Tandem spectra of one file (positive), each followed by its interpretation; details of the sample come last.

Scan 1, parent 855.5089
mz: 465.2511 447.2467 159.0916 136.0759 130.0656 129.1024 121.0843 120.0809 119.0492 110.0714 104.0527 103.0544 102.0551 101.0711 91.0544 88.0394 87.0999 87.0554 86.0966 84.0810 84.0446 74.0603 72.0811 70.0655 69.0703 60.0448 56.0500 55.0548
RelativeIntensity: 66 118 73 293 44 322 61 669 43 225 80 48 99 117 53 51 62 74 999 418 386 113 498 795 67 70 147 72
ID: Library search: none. Formula: undetermined. Small ions: 159.0916 C10H11N2+, 136.0759 C8H10NO+, 129.1024 C6H13N2O+, 120.0809 C8H10N+, 110.0714 C5H8N3+, 102.0551 C4H8NO2+, 101.0711 C4H9N2O+, 91.0544 C7H7+, 88.0394 C3H6NO2+, 87.0554 C3H7N2O+, 86.0966 C5H12N+, 84.0810 C5H10N+, 84.0446 C4H6NO+, 74.0603 C3H8NO+, 72.0811 C4H10N+, 70.0655 C4H8N+, 69.0703 C5H9+, 60.0448 C2H6NO+, 56.0500 C3H6N+, 55.0548 C4H7+. Observed at 5.1 min.

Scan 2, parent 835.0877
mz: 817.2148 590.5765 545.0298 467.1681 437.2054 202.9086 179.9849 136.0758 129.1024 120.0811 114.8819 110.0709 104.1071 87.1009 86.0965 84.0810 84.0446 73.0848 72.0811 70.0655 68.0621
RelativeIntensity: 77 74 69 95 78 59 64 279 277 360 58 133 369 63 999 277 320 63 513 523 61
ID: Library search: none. Formula: undetermined. Small ions: 136.0758 C8H10NO+, 129.1024 C6H13N2O+, 120.0811 C8H10N+, 110.0709 C5H8N3+, 104.1071 C5H14NO+, 86.0965 C5H12N+, 84.0810 C5H10N+, 84.0446 C4H6NO+, 72.0811 C4H10N+, 70.0655 C4H8N+. Observed at 6.0 min.

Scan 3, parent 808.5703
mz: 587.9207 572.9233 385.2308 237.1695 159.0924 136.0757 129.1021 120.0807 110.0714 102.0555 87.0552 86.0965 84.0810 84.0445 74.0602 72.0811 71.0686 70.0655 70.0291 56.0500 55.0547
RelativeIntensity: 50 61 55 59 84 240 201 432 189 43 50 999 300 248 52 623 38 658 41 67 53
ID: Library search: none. Formula: undetermined. Small ions: 159.0924 C10H11N2+, 136.0757 C8H10NO+, 120.0807 C8H10N+, 110.0714 C5H8N3+, 86.0965 C5H12N+, 84.0810 C5H10N+, 84.0445 C4H6NO+, 74.0602 C3H8NO+, 72.0811 C4H10N+, 70.0655 C4H8N+, 56.0500 C3H6N+, 55.0547 C4H7+. Observed at 5.7 min.

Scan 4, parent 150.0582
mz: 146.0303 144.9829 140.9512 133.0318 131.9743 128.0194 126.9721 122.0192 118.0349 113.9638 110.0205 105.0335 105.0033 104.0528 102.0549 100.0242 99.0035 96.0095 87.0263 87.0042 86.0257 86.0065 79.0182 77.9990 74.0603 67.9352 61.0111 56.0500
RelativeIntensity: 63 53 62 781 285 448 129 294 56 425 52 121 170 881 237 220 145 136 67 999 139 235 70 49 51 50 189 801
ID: Best structure, with high confidence: Methionine, CSCCC(N)C(=O)O (C5H11NO2S, [M+H]+). Observed at 5.9 min.

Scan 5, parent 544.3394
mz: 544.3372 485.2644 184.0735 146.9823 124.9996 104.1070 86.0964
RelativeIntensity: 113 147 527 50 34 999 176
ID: A weak lead: LPC 20:4, C28H50NO7P, [M+H]+. Observed at 6.5 min.
Fragment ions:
- 544.3372: precursor
- 485.2644: C25H42O7P+ loss of C3H9N
- 184.0735: C5H15NO4P+
- 104.1070: C5H14NO+
- 86.0964: C5H12N+

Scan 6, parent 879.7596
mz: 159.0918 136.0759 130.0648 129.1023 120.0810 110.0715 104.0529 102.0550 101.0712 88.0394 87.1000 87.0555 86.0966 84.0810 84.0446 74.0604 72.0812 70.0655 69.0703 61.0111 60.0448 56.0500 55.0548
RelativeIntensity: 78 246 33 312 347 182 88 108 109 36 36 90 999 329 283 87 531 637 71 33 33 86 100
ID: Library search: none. Formula: undetermined. Small ions: 159.0918 C10H11N2+, 136.0759 C8H10NO+, 129.1023 C6H13N2O+, 120.0810 C8H10N+, 110.0715 C5H8N3+, 102.0550 C4H8NO2+, 101.0712 C4H9N2O+, 87.0555 C3H7N2O+, 86.0966 C5H12N+, 84.0810 C5H10N+, 84.0446 C4H6NO+, 74.0604 C3H8NO+, 72.0812 C4H10N+, 70.0655 C4H8N+, 69.0703 C5H9+, 56.0500 C3H6N+, 55.0548 C4H7+. Observed at 5.4 min.

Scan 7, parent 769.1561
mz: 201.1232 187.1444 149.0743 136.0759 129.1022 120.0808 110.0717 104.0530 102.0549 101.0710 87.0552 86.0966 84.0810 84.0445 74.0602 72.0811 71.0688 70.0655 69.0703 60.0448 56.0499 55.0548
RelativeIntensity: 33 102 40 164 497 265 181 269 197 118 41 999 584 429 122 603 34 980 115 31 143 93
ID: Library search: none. Formula: undetermined. Small ions: 136.0759 C8H10NO+, 129.1022 C6H13N2O+, 120.0808 C8H10N+, 102.0549 C4H8NO2+, 101.0710 C4H9N2O+, 86.0966 C5H12N+, 84.0810 C5H10N+, 84.0445 C4H6NO+, 74.0602 C3H8NO+, 72.0811 C4H10N+, 70.0655 C4H8N+, 69.0703 C5H9+, 56.0499 C3H6N+, 55.0548 C4H7+. Observed at 5.5 min.

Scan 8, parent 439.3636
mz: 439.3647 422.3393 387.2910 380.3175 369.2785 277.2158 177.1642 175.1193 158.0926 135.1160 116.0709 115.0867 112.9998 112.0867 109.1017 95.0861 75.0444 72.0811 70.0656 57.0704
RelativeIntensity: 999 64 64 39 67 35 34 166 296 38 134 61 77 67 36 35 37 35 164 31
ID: A weak lead: FA 18:1 amide of arginine, C24H46N4O3, [M+H]+. Observed at 6.2 min.
Fragment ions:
- 439.3647: precursor
- 422.3393: C24H44N3O3+ loss of NH3
- 380.3175: C23H42NO3+ loss of CH5N3
- 277.2158: C18H29O2+
- 177.1642: C13H21+
- 175.1193: C6H15N4O2+
- 158.0926: C6H12N3O2+
- 135.1160: C10H15+
- 116.0709: C5H10NO2+
- 115.0867: C5H11N2O+
- 112.0867: C5H10N3+
- 109.1017: C8H13+
- 95.0861: C7H11+
- 75.0444: C3H7O2+
- 72.0811: C4H10N+
- 70.0656: C4H8N+
- 57.0704: C4H9+

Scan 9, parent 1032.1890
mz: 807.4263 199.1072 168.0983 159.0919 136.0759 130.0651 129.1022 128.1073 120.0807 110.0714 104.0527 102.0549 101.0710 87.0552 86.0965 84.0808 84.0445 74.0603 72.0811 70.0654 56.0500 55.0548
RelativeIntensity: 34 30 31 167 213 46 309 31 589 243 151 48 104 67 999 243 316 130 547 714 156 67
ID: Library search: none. Formula: undetermined. Small ions: 159.0919 C10H11N2+, 136.0759 C8H10NO+, 129.1022 C6H13N2O+, 120.0807 C8H10N+, 110.0714 C5H8N3+, 101.0710 C4H9N2O+, 87.0552 C3H7N2O+, 86.0965 C5H12N+, 84.0808 C5H10N+, 84.0445 C4H6NO+, 74.0603 C3H8NO+, 72.0811 C4H10N+, 70.0654 C4H8N+, 56.0500 C3H6N+, 55.0548 C4H7+. Observed at 5.6 min.

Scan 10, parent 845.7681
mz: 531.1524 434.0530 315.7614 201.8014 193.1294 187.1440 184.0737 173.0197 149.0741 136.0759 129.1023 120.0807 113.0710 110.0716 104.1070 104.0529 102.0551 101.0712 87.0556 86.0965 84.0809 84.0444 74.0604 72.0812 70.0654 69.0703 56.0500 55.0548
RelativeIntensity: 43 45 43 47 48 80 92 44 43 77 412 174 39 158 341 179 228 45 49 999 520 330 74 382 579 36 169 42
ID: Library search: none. Formula: undetermined. Small ions: 136.0759 C8H10NO+, 129.1023 C6H13N2O+, 120.0807 C8H10N+, 104.1070 C5H14NO+, 102.0551 C4H8NO2+, 86.0965 C5H12N+, 84.0809 C5H10N+, 84.0444 C4H6NO+, 74.0604 C3H8NO+, 72.0812 C4H10N+, 70.0654 C4H8N+, 56.0500 C3H6N+. Observed at 6.2 min.

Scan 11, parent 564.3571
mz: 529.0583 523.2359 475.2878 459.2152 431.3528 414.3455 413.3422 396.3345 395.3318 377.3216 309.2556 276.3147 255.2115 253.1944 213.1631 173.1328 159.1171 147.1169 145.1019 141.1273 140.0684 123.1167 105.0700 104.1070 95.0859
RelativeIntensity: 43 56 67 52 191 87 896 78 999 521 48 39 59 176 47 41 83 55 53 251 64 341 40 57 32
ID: Likely formula C28H50O8S ([M+NH4]+, ion C28H54NO8S+). Observed at 5.5 min.

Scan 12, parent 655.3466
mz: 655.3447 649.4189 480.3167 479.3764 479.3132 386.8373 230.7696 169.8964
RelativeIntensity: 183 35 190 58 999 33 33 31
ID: Best ion formula, uncertain: C35H52NaO10+. This scan alone may not settle the call. Observed at 6.0 min.
Fragment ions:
- 655.3447: precursor
- 479.3132: C29H44NaO4+

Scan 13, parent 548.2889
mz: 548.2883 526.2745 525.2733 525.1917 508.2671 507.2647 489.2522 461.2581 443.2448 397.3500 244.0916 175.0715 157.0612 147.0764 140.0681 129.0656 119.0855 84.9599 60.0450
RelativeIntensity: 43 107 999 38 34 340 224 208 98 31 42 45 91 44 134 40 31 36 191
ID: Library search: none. Formula: undetermined. Small ions: 157.0612 C6H9N2O3+, 60.0450 C2H6NO+. Observed at 5.5 min.

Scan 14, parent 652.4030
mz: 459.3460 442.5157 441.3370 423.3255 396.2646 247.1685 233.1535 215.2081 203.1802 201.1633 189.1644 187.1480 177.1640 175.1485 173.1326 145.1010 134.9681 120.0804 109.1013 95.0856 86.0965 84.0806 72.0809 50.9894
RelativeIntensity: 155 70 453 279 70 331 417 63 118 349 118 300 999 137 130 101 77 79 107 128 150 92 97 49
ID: Likely formula C35H54O10 ([M+NH4]+, ion C35H58NO10+). This scan alone may not settle the call. Observed at 5.6 min.
Fragment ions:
- 459.3460: C29H47O4+
- 441.3370: C29H45O3+
- 423.3255: C29H43O2+
- 247.1685: C16H23O2+
- 233.1535: C15H21O2+
- 203.1802: C15H23+
- 201.1633: C15H21+
- 189.1644: C14H21+
- 187.1480: C14H19+
- 177.1640: C13H21+
- 175.1485: C13H19+
- 173.1326: C13H17+
- 145.1010: C11H13+
- 109.1013: C8H13+
- 95.0856: C7H11+

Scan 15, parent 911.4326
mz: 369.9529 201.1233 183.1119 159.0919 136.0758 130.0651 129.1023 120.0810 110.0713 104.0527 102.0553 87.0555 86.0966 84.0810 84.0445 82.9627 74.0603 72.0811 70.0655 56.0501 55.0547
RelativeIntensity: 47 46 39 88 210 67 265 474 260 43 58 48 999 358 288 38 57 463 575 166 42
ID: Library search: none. Formula: undetermined. Small ions: 159.0919 C10H11N2+, 136.0758 C8H10NO+, 130.0651 C9H8N+, 129.1023 C6H13N2O+, 120.0810 C8H10N+, 110.0713 C5H8N3+, 102.0553 C4H8NO2+, 86.0966 C5H12N+, 84.0810 C5H10N+, 84.0445 C4H6NO+, 74.0603 C3H8NO+, 72.0811 C4H10N+, 70.0655 C4H8N+, 56.0501 C3H6N+. Observed at 5.9 min.

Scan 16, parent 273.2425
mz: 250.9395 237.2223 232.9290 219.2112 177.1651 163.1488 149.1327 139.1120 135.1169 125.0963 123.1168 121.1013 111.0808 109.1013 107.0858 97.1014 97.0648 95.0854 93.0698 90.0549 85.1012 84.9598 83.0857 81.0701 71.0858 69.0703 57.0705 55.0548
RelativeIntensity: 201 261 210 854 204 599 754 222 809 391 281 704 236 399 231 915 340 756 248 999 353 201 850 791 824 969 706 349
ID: Likely formula C16H32O3 ([M+H]+, ion C16H33O3+). Observed at 6.1 min.
Fragment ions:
- 237.2223: C16H29O+ loss of 2 H2O
- 219.2112: C16H27+ loss of 3 H2O
- 149.1327: C11H17+
- 139.1120: C9H15O+
- 135.1169: C10H15+
- 125.0963: C8H13O+
- 123.1168: C9H15+
- 121.1013: C9H13+
- 111.0808: C7H11O+
- 109.1013: C8H13+
- 107.0858: C8H11+
- 97.1014: C7H13+
- 97.0648: C6H9O+
- 95.0854: C7H11+
- 93.0698: C7H9+
- 85.1012: C6H13+
- 83.0857: C6H11+
- 81.0701: C6H9+
- 71.0858: C5H11+
- 69.0703: C5H9+
- 57.0705: C4H9+
- 55.0548: C4H7+

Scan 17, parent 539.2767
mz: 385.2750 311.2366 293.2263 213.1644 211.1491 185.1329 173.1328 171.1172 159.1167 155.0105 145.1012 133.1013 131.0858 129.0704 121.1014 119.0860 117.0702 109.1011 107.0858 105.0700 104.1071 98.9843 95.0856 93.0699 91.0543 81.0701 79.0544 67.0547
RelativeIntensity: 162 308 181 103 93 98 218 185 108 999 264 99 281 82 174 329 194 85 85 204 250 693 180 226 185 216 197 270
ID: A weak lead: LPG 22:6, C28H45O9P, [M+H-H2O]+. This ion alone may not settle the call. Observed at 6.2 min.
Fragment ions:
- 385.2750: C25H37O3+
- 311.2366: C22H31O+
- 293.2263: C22H29+
- 213.1644: C16H21+
- 211.1491: C16H19+
- 185.1329: C14H17+
- 173.1328: C13H17+
- 171.1172: C13H15+
- 159.1167: C12H15+
- 155.0105: C3H8O5P+
- 145.1012: C11H13+
- 133.1013: C10H13+
- 131.0858: C10H11+
- 129.0704: C10H9+
- 121.1014: C9H13+
- 119.0860: C9H11+
- 117.0702: C9H9+
- 109.1011: C8H13+
- 107.0858: C8H11+
- 105.0700: C8H9+
- 98.9843: H4O4P+
- 95.0856: C7H11+
- 93.0699: C7H9+
- 91.0543: C7H7+
- 81.0701: C6H9+
- 79.0544: C6H7+
- 67.0547: C5H7+

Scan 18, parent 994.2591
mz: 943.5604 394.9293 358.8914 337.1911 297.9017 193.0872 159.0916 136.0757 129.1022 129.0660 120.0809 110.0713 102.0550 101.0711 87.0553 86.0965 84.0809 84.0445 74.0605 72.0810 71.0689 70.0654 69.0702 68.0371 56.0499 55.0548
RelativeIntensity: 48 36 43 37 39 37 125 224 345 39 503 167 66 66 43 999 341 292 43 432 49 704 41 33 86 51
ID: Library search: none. Formula: undetermined. Small ions: 159.0916 C10H11N2+, 136.0757 C8H10NO+, 120.0809 C8H10N+, 110.0713 C5H8N3+, 102.0550 C4H8NO2+, 101.0711 C4H9N2O+, 86.0965 C5H12N+, 84.0809 C5H10N+, 84.0445 C4H6NO+, 72.0810 C4H10N+, 70.0654 C4H8N+, 56.0499 C3H6N+, 55.0548 C4H7+. Observed at 5.6 min.

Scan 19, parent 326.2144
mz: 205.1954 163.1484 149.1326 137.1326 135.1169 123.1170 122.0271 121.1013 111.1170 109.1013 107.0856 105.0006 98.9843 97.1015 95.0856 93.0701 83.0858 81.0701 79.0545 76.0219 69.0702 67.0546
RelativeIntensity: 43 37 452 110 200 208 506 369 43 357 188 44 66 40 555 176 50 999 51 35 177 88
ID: [M+H]+ of C18H31NO2S, probably S-farnesylcysteine, CC(C)=CCCC(C)=CCCC(C)=CCSCC(N)C(=O)O. Observed at 5.2 min.
Fragment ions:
- 205.1954: C15H25+ (piece *CC=C(C)CCC=C(C)CCC=C(C)C)
- 149.1326: C11H17+
- 137.1326: C10H17+ (piece *CC=C(C)CCC=C(C)C)
- 135.1169: C10H15+
- 123.1170: C9H15+ (piece *C=C(C)CCC=C(C)C)
- 122.0271: C3H8NO2S+
- 121.1013: C9H13+
- 111.1170: C8H15+
- 109.1013: C8H13+
- 107.0856: C8H11+
- 105.0006: C3H5O2S+
- 95.0856: C7H11+
- 93.0701: C7H9+
- 83.0858: C6H11+ (piece *CCC=C(C)C)
- 81.0701: C6H9+
- 79.0545: C6H7+
- 69.0702: C5H9+ (piece *CC=C(C)C)
- 67.0546: C5H7+
Ranked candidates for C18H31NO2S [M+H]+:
- S-farnesylcysteine, CC(C)=CCCC(C)=CCCC(C)=CCSCC(N)C(=O)O: 70%
- CC(C)=CCCC(C)=CCCC(C)=CCNC(CS)C(=O)O: 8%
- something else: 22%
